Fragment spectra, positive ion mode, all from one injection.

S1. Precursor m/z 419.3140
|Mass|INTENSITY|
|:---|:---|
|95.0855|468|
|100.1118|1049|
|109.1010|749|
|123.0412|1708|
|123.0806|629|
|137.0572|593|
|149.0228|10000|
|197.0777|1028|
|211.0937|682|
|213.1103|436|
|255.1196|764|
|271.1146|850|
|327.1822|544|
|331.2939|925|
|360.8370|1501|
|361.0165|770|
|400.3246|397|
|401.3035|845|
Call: C26H43O4+; most likely C26H42O4 as [M+H]+. No structure assigned. Likely class: Benzene and substituted derivatives. Confidence 0.71. RT 86.0 min.
Fragment ions: 401.3035 C26H41O3+ (loss of H2O); 149.0228 C8H5O3+; 123.0806 C8H11O+; 109.1010 C8H13+; 95.0855 C7H11+

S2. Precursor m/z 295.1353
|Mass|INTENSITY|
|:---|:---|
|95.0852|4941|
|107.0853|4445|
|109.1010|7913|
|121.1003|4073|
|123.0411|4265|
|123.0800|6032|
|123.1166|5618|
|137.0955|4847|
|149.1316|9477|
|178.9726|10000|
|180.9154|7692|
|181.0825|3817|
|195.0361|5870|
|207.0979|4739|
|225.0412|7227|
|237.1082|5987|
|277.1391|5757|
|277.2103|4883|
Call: Low-mass fragments fit 149.1316 C11H17+, 137.0955 C9H13O+, 123.1166 C9H15+, 123.0800 C8H11O+, 121.1003 C9H13+, 109.1010 C8H13+, 107.0853 C8H11+, 95.0852 C7H11+. No formula scored well. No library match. RT 86.4 min.

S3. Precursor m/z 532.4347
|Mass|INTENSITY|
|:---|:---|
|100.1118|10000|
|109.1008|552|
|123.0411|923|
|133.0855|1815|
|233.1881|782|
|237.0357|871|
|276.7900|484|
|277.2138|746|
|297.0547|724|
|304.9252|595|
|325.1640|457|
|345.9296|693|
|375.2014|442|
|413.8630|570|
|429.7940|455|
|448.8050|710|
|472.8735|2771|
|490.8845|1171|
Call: Tentative composition C33H58NO4+. This scan alone may not settle the call. Confidence 0.58. RT 86.6 min.
Fragment ions: 109.1008 C8H13+; 100.1118 C6H14N+

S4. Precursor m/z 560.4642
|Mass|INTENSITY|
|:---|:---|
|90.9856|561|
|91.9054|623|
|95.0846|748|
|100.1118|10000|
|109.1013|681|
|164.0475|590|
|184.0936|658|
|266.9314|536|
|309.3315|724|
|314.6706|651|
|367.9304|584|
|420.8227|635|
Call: Tentative composition C35H62NO4+. This scan alone may not settle the call. Confidence 0.80. RT 86.5 min.
Fragment ions: 109.1013 C8H13+; 100.1118 C6H14N+; 95.0846 C7H11+

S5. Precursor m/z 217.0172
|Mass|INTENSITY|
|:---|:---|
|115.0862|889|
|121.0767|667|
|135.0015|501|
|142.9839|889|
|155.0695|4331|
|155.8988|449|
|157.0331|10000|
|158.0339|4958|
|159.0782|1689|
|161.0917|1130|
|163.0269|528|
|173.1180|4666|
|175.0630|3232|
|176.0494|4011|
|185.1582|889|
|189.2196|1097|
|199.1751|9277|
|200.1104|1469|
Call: No formula scored well. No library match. RT 86.3 min.

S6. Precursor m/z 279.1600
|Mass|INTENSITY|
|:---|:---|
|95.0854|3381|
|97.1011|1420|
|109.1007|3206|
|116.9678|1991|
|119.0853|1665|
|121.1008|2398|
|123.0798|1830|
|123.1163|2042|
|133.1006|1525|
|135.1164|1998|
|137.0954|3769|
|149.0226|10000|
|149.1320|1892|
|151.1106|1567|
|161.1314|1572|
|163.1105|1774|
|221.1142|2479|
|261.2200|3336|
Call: Low-mass fragments fit 161.1314 C12H17+, 149.1320 C11H17+, 137.0954 C9H13O+, 135.1164 C10H15+, 133.1006 C10H13+, 123.1163 C9H15+, 123.0798 C8H11O+, 121.1008 C9H13+, 119.0853 C9H11+, 109.1007 C8H13+, 97.1011 C7H13+, 95.0854 C7H11+. Candidate ion formulas, none certain: C13H27O4S+, score 0.21. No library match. RT 87.0 min.

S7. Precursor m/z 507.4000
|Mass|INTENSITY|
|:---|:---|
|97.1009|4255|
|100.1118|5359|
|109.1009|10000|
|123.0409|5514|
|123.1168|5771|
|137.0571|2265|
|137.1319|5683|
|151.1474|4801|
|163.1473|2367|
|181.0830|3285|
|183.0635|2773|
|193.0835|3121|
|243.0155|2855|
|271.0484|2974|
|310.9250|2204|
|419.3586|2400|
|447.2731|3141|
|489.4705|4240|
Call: Low-mass fragments fit 163.1473 C12H19+, 151.1474 C11H19+, 137.1319 C10H17+, 123.1168 C9H15+, 109.1009 C8H13+, 100.1118 C6H14N+, 97.1009 C7H13+. No formula scored well. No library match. RT 86.3 min.

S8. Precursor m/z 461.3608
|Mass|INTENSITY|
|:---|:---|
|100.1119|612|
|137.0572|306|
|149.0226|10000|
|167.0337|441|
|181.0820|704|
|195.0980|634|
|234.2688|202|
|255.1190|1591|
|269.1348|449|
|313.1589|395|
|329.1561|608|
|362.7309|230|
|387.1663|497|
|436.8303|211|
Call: C29H49O4+; most likely C29H48O4 as [M+H]+. No structure assigned. Likely class: Benzene and substituted derivatives. This scan alone may not settle the call. Confidence 0.75. RT 86.8 min.
Structure candidates for C29H48O4 [M+H]+, most likely first: 1-O-decyl 2-O-undecyl benzene-1,2-dicarboxylate, CCCCCCCCCCCOC(=O)c1ccccc1C(=O)OCCCCCCCCCC (15%); 2-henicosoxycarbonylbenzoic acid, CCCCCCCCCCCCCCCCCCCCCOC(=O)c1ccccc1C(=O)O (5%); not listed (80%)
Fragment ions: 167.0337 C8H7O4+; 149.0226 C8H5O3+

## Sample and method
Organism: Mus musculus
Acquired on: LTQ Orbitrap Velos
Study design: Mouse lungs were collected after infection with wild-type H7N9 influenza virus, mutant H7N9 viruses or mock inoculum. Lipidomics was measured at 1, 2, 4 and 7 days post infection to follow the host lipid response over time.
Sample metadata: material: lung; treatment: mock infection (PBS); time: 4 days; method: lipidomics LC-MS/MS positive mode, LTQ Orbitrap Velos
Title: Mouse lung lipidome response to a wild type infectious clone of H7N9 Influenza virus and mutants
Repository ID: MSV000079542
